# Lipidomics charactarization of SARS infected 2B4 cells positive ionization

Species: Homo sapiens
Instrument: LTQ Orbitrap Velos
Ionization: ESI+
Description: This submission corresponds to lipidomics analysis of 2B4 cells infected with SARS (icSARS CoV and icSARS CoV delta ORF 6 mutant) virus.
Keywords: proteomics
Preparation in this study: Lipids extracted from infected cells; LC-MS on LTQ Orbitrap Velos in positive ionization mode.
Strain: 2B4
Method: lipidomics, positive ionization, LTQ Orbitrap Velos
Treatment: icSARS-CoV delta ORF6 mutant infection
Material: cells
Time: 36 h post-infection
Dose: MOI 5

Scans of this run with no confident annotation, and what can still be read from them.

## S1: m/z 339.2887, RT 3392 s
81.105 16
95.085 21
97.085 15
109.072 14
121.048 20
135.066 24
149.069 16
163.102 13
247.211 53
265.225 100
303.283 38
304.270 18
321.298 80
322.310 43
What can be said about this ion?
Best ion formula, uncertain: C21H39O3+. This scan alone may not settle the call. Much of the strong signal is not assigned to this ion.

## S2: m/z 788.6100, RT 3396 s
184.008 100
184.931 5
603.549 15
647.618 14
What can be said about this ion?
Best ion formula, uncertain: C44H87NO8P+. This scan alone may not settle the call.

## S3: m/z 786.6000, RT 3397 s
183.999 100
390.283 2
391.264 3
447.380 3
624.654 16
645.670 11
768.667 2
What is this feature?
Best ion formula, uncertain: C44H85NO8P+. This scan alone may not settle the call. Estimated probability 0.70.
Fragment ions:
  183.999: C3H7NO6P+

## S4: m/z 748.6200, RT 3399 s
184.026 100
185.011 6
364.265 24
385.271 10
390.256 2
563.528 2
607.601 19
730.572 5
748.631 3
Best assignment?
Best ion formula, uncertain: C42H87NO7P+. This scan alone may not settle the call.

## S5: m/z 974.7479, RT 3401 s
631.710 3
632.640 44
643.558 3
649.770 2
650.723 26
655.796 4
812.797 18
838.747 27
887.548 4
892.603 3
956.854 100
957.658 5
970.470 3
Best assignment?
Best ion formula, uncertain: C54H104NO13+. Much of the strong signal is not assigned to this ion.

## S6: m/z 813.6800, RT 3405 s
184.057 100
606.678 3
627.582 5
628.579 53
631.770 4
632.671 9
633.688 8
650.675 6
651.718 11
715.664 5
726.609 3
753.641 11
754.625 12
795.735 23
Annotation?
Best ion formula, uncertain: C47H94N2O6P+. This scan alone may not settle the call. Much of the strong signal is not assigned to this ion.

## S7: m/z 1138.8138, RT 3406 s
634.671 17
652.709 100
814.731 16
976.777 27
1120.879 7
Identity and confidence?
Best ion formula, uncertain: C60H116NO18+. This scan alone may not settle the call.

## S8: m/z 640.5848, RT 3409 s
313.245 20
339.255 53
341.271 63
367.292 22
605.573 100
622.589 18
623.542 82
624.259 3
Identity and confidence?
The ion is C39H78NO5+. This scan alone may not settle the call.
